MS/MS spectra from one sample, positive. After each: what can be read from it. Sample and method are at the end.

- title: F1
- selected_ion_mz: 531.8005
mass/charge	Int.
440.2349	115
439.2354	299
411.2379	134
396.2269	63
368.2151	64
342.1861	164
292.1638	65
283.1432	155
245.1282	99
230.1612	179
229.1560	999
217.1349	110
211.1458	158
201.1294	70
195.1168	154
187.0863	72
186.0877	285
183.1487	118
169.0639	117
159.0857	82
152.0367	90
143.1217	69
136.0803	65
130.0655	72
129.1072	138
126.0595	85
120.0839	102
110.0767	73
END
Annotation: Fragments with one fitting formula: 130.0655 C9H8N+. Observed at 232 s.

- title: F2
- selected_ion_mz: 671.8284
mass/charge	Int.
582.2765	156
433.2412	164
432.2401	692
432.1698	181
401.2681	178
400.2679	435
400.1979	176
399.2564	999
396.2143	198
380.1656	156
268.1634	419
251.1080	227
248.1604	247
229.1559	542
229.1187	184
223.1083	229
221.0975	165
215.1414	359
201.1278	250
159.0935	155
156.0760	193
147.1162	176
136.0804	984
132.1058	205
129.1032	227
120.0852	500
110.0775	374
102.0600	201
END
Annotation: Unassigned. Observed at 230 s.

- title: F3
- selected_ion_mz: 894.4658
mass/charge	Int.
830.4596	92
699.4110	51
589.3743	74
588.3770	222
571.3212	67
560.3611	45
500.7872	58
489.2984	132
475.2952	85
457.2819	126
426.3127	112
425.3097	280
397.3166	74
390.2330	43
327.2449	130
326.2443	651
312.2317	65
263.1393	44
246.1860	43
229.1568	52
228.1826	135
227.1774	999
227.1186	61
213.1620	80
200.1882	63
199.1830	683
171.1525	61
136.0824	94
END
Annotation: Tentative composition C47H65N7NaO9+. This ion alone may not settle the call. Estimated probability 0.81. Observed at 250 s.
Peaks:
830.4596 C46H61N7NaO6+
246.1860 C16H24NO+
227.1186 C14H15N2O+
199.1830 C11H23N2O+

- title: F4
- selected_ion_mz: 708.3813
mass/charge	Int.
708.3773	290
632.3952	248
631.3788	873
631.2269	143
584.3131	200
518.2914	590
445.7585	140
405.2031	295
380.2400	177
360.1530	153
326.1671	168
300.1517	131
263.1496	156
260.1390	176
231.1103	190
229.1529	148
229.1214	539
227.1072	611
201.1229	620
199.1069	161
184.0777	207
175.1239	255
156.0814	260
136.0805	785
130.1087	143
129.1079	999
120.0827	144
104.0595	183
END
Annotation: Fragments with one fitting formula: 156.0814 C11H10N+. Observed at 251 s.

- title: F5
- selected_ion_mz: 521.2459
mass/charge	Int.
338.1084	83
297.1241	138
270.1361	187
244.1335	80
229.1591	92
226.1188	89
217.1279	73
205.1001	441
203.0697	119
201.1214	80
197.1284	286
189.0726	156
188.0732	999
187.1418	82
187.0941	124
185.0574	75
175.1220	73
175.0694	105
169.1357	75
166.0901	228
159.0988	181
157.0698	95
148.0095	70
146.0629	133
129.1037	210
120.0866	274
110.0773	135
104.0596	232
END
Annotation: Fragments with one fitting formula: 169.1357 C9H17N2O+, 129.1037 C6H13N2O+. Observed at 237 s.

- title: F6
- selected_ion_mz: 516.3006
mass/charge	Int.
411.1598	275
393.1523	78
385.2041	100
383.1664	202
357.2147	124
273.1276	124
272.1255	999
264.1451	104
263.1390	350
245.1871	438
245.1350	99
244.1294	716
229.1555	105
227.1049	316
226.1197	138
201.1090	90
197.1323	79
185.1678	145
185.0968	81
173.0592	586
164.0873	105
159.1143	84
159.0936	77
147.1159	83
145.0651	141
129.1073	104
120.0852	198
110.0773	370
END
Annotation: Tentative composition C23H42N5O8+. Estimated probability 0.57. Observed at 195 s.
Peaks:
357.2147 C16H29N4O5+
272.1255 C11H18N3O5+
245.1871 C12H25N2O3+
244.1294 C10H18N3O4+
229.1555 C11H21N2O3+
227.1049 C10H15N2O4+
226.1197 C10H16N3O3+
197.1323 C15H17+
185.0968 C13H13O+
159.1143 C7H15N2O2+
159.0936 C10H11N2+
145.0651 C10H9O+

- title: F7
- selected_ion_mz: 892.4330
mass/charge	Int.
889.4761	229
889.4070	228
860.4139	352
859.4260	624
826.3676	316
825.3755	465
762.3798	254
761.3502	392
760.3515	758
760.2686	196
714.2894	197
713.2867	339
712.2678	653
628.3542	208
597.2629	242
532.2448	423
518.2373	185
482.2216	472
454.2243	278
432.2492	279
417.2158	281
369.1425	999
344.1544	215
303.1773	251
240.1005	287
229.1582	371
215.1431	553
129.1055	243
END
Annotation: Precursor loses CH4O to 860.4139. Observed at 230 s.

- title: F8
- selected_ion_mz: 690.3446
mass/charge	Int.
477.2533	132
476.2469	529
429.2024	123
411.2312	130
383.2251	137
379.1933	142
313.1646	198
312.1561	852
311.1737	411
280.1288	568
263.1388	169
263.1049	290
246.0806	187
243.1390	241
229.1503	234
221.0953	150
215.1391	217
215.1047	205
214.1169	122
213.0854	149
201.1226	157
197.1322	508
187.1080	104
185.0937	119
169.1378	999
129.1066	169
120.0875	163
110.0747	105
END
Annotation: Ion C32H48N7O10+, likely [M+H]+ of C32H47N7O10; structure open. Estimated probability 0.94. Observed at 191 s.
Possible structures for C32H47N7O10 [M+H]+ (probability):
18% CC(C)C(N)C(=O)NC(CC(=O)O)C(=O)N1CCCC1C(=O)NC(C(=O)NC(CC(N)=O)C(=O)NC(Cc1ccccc1)C(=O)O)C(C)C (in silico)
82% none of these
Peaks:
243.1390 C16H19O2+
215.1391 C10H19N2O3+
197.1322 C15H17+
187.1080 C8H15N2O3+
185.0937 C8H13N2O3+

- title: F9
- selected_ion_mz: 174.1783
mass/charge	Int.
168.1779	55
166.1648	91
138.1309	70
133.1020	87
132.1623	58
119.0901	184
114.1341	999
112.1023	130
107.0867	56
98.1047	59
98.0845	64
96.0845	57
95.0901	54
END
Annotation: Unknown. Observed at 267 s.

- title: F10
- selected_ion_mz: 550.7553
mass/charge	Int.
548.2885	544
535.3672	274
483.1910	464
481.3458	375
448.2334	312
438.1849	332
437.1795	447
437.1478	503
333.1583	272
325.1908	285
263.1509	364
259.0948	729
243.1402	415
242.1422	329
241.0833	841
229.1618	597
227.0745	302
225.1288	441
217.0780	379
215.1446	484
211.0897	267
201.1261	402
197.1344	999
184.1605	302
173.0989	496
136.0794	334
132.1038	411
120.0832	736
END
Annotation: Fragments with one fitting formula: 132.1038 C6H14NO2+. Observed at 239 s.

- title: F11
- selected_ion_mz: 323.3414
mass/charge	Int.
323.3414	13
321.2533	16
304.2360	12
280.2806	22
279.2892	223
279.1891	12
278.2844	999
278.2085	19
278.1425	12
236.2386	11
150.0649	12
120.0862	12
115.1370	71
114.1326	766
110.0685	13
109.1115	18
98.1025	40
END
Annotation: Tentative composition C21H43N2+. Estimated probability 0.68. Observed at 254 s.
Peaks:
323.3414 C21H43N2+ precursor
278.2844 C19H36N+

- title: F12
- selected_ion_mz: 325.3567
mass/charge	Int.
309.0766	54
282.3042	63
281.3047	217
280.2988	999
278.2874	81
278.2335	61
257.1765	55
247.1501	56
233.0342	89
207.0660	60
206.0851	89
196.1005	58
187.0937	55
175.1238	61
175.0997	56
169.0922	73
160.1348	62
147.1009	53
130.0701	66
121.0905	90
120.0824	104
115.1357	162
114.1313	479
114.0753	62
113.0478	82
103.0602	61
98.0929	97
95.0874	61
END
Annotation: Fragments with one fitting formula: 120.0824 C8H10N+. Observed at 270 s.

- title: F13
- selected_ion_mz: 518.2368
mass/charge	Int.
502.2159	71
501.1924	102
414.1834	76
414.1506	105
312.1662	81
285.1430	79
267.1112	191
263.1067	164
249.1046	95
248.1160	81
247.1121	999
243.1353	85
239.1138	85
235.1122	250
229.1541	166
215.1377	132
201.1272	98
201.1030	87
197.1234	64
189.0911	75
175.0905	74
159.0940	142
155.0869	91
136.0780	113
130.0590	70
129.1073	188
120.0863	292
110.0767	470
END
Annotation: Fragments with one fitting formula: 155.0869 C12H11+. Observed at 228 s.

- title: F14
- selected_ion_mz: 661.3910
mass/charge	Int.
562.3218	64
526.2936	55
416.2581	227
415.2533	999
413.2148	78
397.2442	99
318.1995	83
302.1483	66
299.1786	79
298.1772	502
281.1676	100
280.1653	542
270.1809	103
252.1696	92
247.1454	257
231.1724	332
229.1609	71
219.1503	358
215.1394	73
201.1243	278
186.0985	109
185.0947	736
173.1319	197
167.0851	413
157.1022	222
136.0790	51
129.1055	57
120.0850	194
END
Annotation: Tentative composition C33H53N6O8+. This scan alone may not settle the call. Estimated probability 0.72. Observed at 215 s.
Peaks:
562.3218 C28H44N5O7+
415.2533 C14H35N6O8+
413.2148 C17H29N6O6+
302.1483 C11H20N5O5+
298.1772 C14H24N3O4+
247.1454 C14H19N2O2+
231.1724 C11H23N2O3+
229.1609 C16H21O+
219.1503 C13H19N2O+
215.1394 C10H19N2O3+
201.1243 C9H17N2O3+
173.1319 C13H17+
167.0851 C13H11+
157.1022 C12H13+

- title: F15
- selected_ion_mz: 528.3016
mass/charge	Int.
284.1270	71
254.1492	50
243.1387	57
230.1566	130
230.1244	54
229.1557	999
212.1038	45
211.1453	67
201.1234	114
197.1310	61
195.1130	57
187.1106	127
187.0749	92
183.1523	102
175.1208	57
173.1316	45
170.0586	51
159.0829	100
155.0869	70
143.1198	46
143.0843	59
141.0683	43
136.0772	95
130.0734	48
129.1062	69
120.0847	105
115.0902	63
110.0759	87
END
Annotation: Fragments with one fitting formula: 155.0869 C12H11+, 136.0772 C8H10NO+. Observed at 191 s.

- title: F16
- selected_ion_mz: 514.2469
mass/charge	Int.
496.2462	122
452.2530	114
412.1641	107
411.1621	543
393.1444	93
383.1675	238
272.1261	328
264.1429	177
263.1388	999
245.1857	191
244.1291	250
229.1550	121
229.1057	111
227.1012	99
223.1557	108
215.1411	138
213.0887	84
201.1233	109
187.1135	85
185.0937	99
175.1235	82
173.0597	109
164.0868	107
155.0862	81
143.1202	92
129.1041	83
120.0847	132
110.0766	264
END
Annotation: Fragments with one fitting formula: 155.0862 C12H11+, 129.1041 C6H13N2O+. Observed at 197 s.

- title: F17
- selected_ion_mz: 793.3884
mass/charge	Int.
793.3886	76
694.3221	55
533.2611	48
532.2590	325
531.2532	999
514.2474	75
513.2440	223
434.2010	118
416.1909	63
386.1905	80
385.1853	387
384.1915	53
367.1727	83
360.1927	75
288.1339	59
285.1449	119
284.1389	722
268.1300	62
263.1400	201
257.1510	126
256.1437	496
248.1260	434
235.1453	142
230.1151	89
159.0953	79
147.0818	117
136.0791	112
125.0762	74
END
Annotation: Tentative composition C39H53N8O10+. Estimated probability 0.58. Observed at 195 s.
Possible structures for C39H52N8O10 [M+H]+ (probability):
22% CC(C)C(N)C(=O)NC(Cc1ccc(O)cc1)C(=O)N1CCCC1C(=O)NC(Cc1c[nH]c2ccccc12)C(=O)NC(C(=O)NC(CCC(N)=O)C(=O)O)C(C)O
78% none of these
Peaks:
793.3886 C39H53N8O10+ precursor
694.3221 C34H44N7O9+
263.1400 C14H19N2O3+
235.1453 C13H19N2O2+
147.0818 C10H11O+

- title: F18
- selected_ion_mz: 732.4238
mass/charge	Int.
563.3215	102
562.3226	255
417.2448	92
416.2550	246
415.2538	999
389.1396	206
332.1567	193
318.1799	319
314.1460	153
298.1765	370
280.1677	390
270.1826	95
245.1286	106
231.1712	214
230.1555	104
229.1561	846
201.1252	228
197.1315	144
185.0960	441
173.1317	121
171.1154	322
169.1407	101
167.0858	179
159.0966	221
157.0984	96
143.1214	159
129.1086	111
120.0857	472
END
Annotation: Ion C36H58N7O9+, likely [M+H]+ of C36H57N7O9; structure open. Estimated probability 0.87. Observed at 222 s.
Peaks:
318.1799 C12H24N5O5+
280.1677 C14H22N3O3+
270.1826 C13H24N3O3+
245.1286 C14H17N2O2+
231.1712 C11H23N2O3+
230.1555 C15H20NO+
229.1561 C11H21N2O3+
201.1252 C9H17N2O3+
185.0960 C13H13O+
167.0858 C13H11+
157.0984 C7H13N2O2+

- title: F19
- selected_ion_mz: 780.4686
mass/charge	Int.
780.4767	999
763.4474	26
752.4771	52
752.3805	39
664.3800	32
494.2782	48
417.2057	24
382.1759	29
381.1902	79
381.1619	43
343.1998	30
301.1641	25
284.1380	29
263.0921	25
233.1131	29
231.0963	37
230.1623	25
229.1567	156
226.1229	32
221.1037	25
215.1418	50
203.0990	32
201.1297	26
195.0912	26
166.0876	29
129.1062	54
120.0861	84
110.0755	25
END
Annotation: Precursor loses NH3 to 763.4474, CO to 752.4771. Observed at 221 s.

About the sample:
Source given for the study: animalia
Acquired on: maXis
Preparation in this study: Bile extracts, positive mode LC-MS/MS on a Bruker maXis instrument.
Method: positive mode LC-MS/MS, maXis
Material: bile
Data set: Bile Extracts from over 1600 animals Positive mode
